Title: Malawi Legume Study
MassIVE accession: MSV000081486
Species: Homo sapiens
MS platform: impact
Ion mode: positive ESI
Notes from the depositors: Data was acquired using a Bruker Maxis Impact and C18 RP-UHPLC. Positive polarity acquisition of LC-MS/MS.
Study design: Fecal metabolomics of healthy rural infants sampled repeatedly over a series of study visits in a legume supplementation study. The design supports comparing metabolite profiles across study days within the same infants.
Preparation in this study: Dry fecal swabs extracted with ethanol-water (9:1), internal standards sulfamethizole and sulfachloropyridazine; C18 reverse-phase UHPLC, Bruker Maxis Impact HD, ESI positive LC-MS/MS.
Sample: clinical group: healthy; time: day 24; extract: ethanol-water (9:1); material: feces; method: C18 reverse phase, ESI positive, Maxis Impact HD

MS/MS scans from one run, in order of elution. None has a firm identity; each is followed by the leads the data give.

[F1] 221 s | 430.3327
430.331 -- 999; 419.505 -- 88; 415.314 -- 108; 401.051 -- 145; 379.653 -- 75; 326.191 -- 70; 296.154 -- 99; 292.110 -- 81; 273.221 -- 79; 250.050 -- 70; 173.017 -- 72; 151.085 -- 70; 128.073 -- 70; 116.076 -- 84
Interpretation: Best ion formula, uncertain: C27H44NO3+. A better scan would help confirm this.

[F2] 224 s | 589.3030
467.241 -- 58; 466.232 -- 52 (C26H32N3O5+); 345.173 -- 24; 344.168 -- 206; 343.165 -- 999 (C19H23N2O4+); 225.141 -- 26; 211.123 -- 55 (C14H15N2+); 180.103 -- 24; 164.073 -- 20
Interpretation: Tentatively C=CC1=C(C)C(CC2=NC(=Cc3[nH]c(CC4NC(=O)C(C)=C4CC)c(C)c3CCC(=O)O)C(CCC(=O)O)=C2C)NC1=O (C33H40N4O6, [M+H]+). Likely class: Tetrapyrroles and derivatives.
Ranked candidates for C33H40N4O6 [M+H]+: C=CC1=C(C)C(CC2=NC(=Cc3[nH]c(CC4NC(=O)C(C)=C4CC)c(C)c3CCC(=O)O)C(CCC(=O)O)=C2C)NC1=O, p=55%; something else, p=45%

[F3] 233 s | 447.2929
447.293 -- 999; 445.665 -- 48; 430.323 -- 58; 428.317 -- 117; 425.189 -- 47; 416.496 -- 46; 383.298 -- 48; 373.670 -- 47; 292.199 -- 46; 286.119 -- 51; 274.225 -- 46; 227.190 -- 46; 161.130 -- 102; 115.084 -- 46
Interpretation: Best ion formula, uncertain: C21H44NaO8+. Another ion of the same compound would help confirm this.

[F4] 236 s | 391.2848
391.283 -- 63 (precursor); 373.270 -- 232; 356.267 -- 156; 355.263 -- 999 (C24H35O2+ loss of 2 H2O); 337.251 -- 92 (C24H33O+ loss of 3 H2O); 319.246 -- 50; 213.166 -- 79; 199.148 -- 75 (C15H19+); 173.129 -- 54; 159.115 -- 43; 149.097 -- 47; 147.115 -- 49; 133.103 -- 55; 119.088 -- 63
Interpretation: Composition C24H39O4+; not identified further. A better scan would help confirm this.

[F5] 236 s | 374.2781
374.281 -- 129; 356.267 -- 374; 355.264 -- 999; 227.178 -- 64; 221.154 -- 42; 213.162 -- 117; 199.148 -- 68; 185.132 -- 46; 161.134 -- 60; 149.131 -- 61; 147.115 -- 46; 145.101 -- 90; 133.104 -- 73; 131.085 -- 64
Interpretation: Fragments with one fitting formula: 145.101 C11H13+, 131.085 C10H11+.

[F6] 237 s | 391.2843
389.266 -- 48; 374.277 -- 106; 373.272 -- 280 (C24H37O3+ loss of H2O); 371.260 -- 50; 356.266 -- 256; 355.263 -- 999 (C24H35O2+ loss of 2 H2O); 337.255 -- 169; 213.164 -- 117 (C16H21+); 199.149 -- 46; 173.132 -- 47 (C13H17+); 147.117 -- 63 (C11H15+); 145.102 -- 44 (C11H13+); 133.103 -- 52; 119.084 -- 65
Interpretation: Composition C24H39O4+; not identified further. A better scan would help confirm this.

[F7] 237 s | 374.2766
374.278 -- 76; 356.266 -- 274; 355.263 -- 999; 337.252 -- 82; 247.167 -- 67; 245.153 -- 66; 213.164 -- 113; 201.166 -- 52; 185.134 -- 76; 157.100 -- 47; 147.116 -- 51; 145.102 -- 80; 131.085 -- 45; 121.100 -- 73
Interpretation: Fragments with one fitting formula: 147.116 C11H15+, 145.102 C11H13+, 121.100 C9H13+.

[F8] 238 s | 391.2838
389.267 -- 84; 373.275 -- 216 (C24H37O3+ loss of H2O); 356.265 -- 229; 355.264 -- 999 (C24H35O2+ loss of 2 H2O); 338.265 -- 49; 337.252 -- 118 (C24H33O+ loss of 3 H2O); 213.167 -- 117; 207.140 -- 69; 173.130 -- 58; 161.133 -- 52 (C12H17+); 147.116 -- 110 (C11H15+); 133.101 -- 50 (C10H13+); 99.082 -- 45; 93.070 -- 46 (C7H9+)
Interpretation: Likely formula C24H38O4 ([M+H]+, ion C24H39O4+). Likely class: Steroids and steroid derivatives.

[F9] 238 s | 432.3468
432.347 -- 151 (precursor); 430.336 -- 110; 430.263 -- 112; 416.337 -- 43; 415.341 -- 390; 414.336 -- 999 (C27H44NO2+ loss of H2O); 412.307 -- 37; 336.115 -- 33; 327.744 -- 33; 255.211 -- 43 (C19H27+); 225.165 -- 41; 161.133 -- 58 (C12H17+); 143.047 -- 33; 112.076 -- 56 (C6H10NO+)
Interpretation: Composition C27H46NO3+; not identified further. A better scan would help confirm this.

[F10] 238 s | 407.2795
407.277 -- 263 (precursor); 390.270 -- 250; 389.268 -- 999 (C24H37O4+ loss of H2O); 372.263 -- 158; 371.257 -- 622 (C24H35O3+ loss of 2 H2O); 354.251 -- 116; 353.247 -- 488 (C24H33O2+ loss of 3 H2O); 341.230 -- 91; 325.253 -- 710 (C23H33O+ loss of CH6O4); 307.238 -- 123; 269.204 -- 89; 231.175 -- 145 (C16H23O+); 199.151 -- 158; 145.103 -- 93
Interpretation: Composition C24H39O5+; not identified further. A better scan would help confirm this.

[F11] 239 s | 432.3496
432.345 -- 212 (precursor); 430.331 -- 97; 416.334 -- 32; 415.337 -- 159; 414.335 -- 999 (C27H44NO2+ loss of H2O); 412.049 -- 31; 372.012 -- 42; 274.227 -- 33; 255.211 -- 32; 225.168 -- 35; 162.133 -- 71; 125.099 -- 32; 122.080 -- 32; 119.087 -- 34
Interpretation: Composition C27H46NO3+; not identified further. A better scan would help confirm this.

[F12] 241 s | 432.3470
432.352 -- 373; 430.340 -- 79; 415.338 -- 300; 415.136 -- 49; 414.338 -- 999 (C27H44NO2+ loss of H2O); 407.149 -- 32; 391.039 -- 32; 338.997 -- 33; 273.225 -- 52; 256.211 -- 36; 252.929 -- 31; 231.947 -- 31; 161.136 -- 93; 137.007 -- 34
Interpretation: Composition C27H46NO3+; not identified further. A better scan would help confirm this.

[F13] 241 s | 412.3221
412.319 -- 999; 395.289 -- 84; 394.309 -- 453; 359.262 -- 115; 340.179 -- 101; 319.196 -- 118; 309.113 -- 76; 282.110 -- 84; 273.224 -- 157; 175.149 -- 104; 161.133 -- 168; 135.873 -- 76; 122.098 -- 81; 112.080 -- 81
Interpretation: Best ion formula, uncertain: C27H42NO2+.

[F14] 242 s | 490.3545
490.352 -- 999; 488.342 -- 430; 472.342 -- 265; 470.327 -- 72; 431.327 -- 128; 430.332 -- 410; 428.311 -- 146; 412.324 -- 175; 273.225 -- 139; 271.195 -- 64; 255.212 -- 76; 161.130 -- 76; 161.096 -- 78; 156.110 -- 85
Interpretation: Composition C29H48NO5+; not identified further. A better scan would help confirm this.

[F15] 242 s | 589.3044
589.302 -- 155 (precursor); 467.247 -- 117; 466.249 -- 66 (C30H32N3O2+); 465.218 -- 53 (C30H29N2O3+); 464.210 -- 38; 346.188 -- 38; 344.170 -- 270; 343.166 -- 999 (C19H23N2O4+); 343.068 -- 37; 331.171 -- 33; 299.137 -- 44; 225.139 -- 40 (C15H17N2+); 164.070 -- 75 (C9H10NO2+); 125.869 -- 32
Interpretation: Tentatively C=CC1=C(C)C(CC2=NC(=Cc3[nH]c(CC4NC(=O)C(C)=C4CC)c(C)c3CCC(=O)O)C(CCC(=O)O)=C2C)NC1=O (C33H40N4O6, [M+H]+). Likely class: Tetrapyrroles and derivatives. A better scan would help confirm this.
Ranked candidates for C33H40N4O6 [M+H]+: C=CC1=C(C)C(CC2=NC(=Cc3[nH]c(CC4NC(=O)C(C)=C4CC)c(C)c3CCC(=O)O)C(CCC(=O)O)=C2C)NC1=O, p=53%; something else, p=47%

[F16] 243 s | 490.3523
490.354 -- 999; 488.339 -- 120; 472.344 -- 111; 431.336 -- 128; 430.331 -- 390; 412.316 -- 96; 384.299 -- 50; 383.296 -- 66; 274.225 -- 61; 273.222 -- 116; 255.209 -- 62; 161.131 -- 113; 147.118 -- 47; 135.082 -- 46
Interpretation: Composition C29H48NO5+; not identified further. A better scan would help confirm this.

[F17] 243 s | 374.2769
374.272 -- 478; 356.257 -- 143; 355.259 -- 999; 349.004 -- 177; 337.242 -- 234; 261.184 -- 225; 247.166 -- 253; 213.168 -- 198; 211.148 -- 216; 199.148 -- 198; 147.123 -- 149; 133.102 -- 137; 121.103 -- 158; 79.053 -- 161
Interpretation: Fragments with one fitting formula: 79.053 C6H7+.

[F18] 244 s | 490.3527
490.353 -- 999 (precursor); 473.338 -- 33; 472.341 -- 51 (C29H46NO4+ loss of H2O); 432.335 -- 31; 431.336 -- 166; 430.332 -- 446 (C27H44NO3+ loss of C2H4O2); 413.318 -- 44; 412.320 -- 163 (C27H42NO2+ loss of C2H6O3); 383.294 -- 95 (C26H39O2+); 273.222 -- 151 (C19H29O+); 255.212 -- 72; 178.121 -- 36 (C11H16NO+); 161.132 -- 95 (C12H17+); 121.064 -- 26 (C8H9O+)
Interpretation: Likely formula C29H47NO5 ([M+H]+, ion C29H48NO5+). Likely class: Steroids and steroid derivatives. A better scan would help confirm this.

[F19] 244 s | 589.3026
589.302 -- 188 (precursor); 467.236 -- 86; 466.234 -- 126 (C26H32N3O5+); 465.224 -- 109 (C26H31N3O5+•); 464.216 -- 140 (C26H30N3O5+); 463.218 -- 48; 348.205 -- 58; 346.193 -- 124; 344.167 -- 235; 343.165 -- 999 (C19H23N2O4+); 343.102 -- 47 (C16H15N4O5+); 333.191 -- 56 (C17H25N4O3+); 180.103 -- 47; 164.070 -- 74 (C9H10NO2+)
Interpretation: Tentatively C=CC1=C(C)C(CC2=NC(=Cc3[nH]c(CC4NC(=O)C(C)=C4CC)c(C)c3CCC(=O)O)C(CCC(=O)O)=C2C)NC1=O (C33H40N4O6, [M+H]+). Likely class: Tetrapyrroles and derivatives.
Ranked candidates for C33H40N4O6 [M+H]+: C=CC1=C(C)C(CC2=NC(=Cc3[nH]c(CC4NC(=O)C(C)=C4CC)c(C)c3CCC(=O)O)C(CCC(=O)O)=C2C)NC1=O, p=55%; something else, p=45%

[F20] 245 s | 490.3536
490.352 -- 999 (precursor); 473.339 -- 22; 472.339 -- 63; 431.334 -- 108; 430.333 -- 416 (C27H44NO3+ loss of C2H4O2); 413.320 -- 23; 412.319 -- 88 (C27H42NO2+ loss of C2H6O3); 384.299 -- 26; 383.301 -- 58; 274.226 -- 32; 273.222 -- 87 (C19H29O+); 255.212 -- 45; 161.132 -- 74 (C12H17+); 121.064 -- 25 (C8H9O+)
Interpretation: Composition C29H48NO5+; not identified further. A better scan would help confirm this.

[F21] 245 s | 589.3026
589.303 -- 364 (precursor); 467.233 -- 84 (C30H31N2O3+); 466.230 -- 120; 465.224 -- 190 (C26H31N3O5+•); 464.217 -- 249 (C26H30N3O5+); 421.238 -- 81; 406.211 -- 69 (C24H28N3O3+); 348.209 -- 82; 346.195 -- 82; 344.170 -- 85; 343.164 -- 999 (C19H23N2O4+); 343.102 -- 47; 334.191 -- 55 (C21H24N3O+); 333.182 -- 55 (C18H25N2O4+)
Interpretation: Tentatively C=CC1=C(C)C(CC2=NC(=Cc3[nH]c(CC4NC(=O)C(C)=C4CC)c(C)c3CCC(=O)O)C(CCC(=O)O)=C2C)NC1=O (C33H40N4O6, [M+H]+). Likely class: Tetrapyrroles and derivatives.
Ranked candidates for C33H40N4O6 [M+H]+: C=CC1=C(C)C(CC2=NC(=Cc3[nH]c(CC4NC(=O)C(C)=C4CC)c(C)c3CCC(=O)O)C(CCC(=O)O)=C2C)NC1=O, p=53%; something else, p=47%

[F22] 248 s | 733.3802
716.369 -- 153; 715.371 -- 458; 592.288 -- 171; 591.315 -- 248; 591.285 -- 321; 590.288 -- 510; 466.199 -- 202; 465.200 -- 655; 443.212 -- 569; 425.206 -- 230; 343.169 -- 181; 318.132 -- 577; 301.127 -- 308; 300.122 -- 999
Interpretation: Precursor loses H2O to 715.371. Tentative formulas, best first: C43H52F3N2O5+, score 0.87; C40H53N4O9+, score 0.13. The first would be C43H51F3N2O5 as [M+H]+. Under C43H52F3N2O5+: fragment formulas: 715.371 C43H50F3N2O4+, 592.288 C35H40F2NO5+, 591.285 C40H38F3O+, 590.288 C36H39F3NO3+, 300.122 C17H18NO4+.

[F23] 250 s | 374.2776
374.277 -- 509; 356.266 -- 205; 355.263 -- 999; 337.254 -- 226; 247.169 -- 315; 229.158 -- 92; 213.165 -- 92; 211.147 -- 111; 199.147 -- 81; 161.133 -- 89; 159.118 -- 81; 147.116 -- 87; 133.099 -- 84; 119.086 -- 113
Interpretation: Fragments with one fitting formula: 147.116 C11H15+, 119.086 C9H11+.

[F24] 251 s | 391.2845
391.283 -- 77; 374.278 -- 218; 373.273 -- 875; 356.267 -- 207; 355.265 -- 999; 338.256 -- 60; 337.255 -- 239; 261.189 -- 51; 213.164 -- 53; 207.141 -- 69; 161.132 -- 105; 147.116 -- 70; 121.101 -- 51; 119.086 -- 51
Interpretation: Composition C24H39O4+; not identified further. A better scan would help confirm this.

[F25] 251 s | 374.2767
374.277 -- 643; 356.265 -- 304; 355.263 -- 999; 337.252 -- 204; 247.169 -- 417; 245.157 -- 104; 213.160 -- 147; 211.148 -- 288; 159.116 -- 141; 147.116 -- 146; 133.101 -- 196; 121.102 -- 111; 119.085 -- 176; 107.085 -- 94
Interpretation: Fragments with one fitting formula: 133.101 C10H13+, 121.102 C9H13+, 119.085 C9H11+, 107.085 C8H11+.

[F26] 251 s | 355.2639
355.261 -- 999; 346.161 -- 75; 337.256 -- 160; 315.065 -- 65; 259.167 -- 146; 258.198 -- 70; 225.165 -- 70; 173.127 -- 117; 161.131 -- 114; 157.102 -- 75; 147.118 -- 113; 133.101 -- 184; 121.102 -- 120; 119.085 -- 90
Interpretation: Best ion formula, uncertain: C24H35O2+. Possibly formed in the source.

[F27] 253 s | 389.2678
389.268 -- 545 (precursor); 372.265 -- 129 (C24H36O3+•); 371.258 -- 605 (C24H35O3+ loss of H2O); 355.259 -- 152; 354.250 -- 226; 353.247 -- 999 (C24H33O2+ loss of 2 H2O); 335.232 -- 421; 271.167 -- 127; 245.156 -- 122; 195.139 -- 92; 177.128 -- 95 (C12H17O+); 163.111 -- 98 (C11H15O+); 157.101 -- 101 (C12H13+); 133.104 -- 85
Interpretation: Composition C24H37O4+; not identified further. A better scan would help confirm this.
Ranked candidates: 3,12-Diketocholanic acid, CC(CCC(=O)O)C1CCC2C3CCC4CC(=O)CCC4(C)C3CC(=O)C12C as [M+H]+, p=23%; 7-Ketodeoxycholic acid, CC(CCC(=O)O)C1CCC2C3C(=O)CC4CC(O)CCC4(C)C3CC(O)C12C as [M+H-H2O]+, p=6%; something else, p=71%

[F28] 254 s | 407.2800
407.280 -- 111 (precursor); 390.275 -- 150; 389.271 -- 643; 372.258 -- 115; 371.257 -- 520 (C24H35O3+ loss of 2 H2O); 354.252 -- 257; 353.247 -- 999 (C24H33O2+ loss of 3 H2O); 335.237 -- 162 (C24H31O+ loss of H8O4); 307.237 -- 236; 243.137 -- 266; 213.164 -- 121 (C16H21+); 197.131 -- 82; 183.118 -- 79; 159.116 -- 96 (C12H15+)
Interpretation: Composition C24H39O5+; not identified further. A better scan would help confirm this.
Ranked candidates for C24H38O5 [M+H]+: 3-alpha-7-beta-12-keto, CC(CCC(=O)O)C1CCC2C3C(O)CC4CC(O)CCC4(C)C3CC(=O)C12C, p=6%; 7-Ketodeoxycholic acid, CC(CCC(=O)O)C1CCC2C3C(=O)CC4CC(O)CCC4(C)C3CC(O)C12C, p=3%; 3alpha,12beta-Dihydroxy-11-oxo-5beta-cholan-24-oic Acid, CC(CCC(=O)O)C1CCC2C3CCC4CC(O)CCC4(C)C3C(=O)C(O)C12C, p=3%; something else, p=88%

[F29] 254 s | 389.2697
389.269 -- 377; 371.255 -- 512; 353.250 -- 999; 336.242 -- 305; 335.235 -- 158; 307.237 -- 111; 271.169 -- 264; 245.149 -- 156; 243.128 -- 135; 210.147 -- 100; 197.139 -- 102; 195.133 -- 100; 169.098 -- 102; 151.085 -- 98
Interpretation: Best ion formula, uncertain: C24H37O4+.
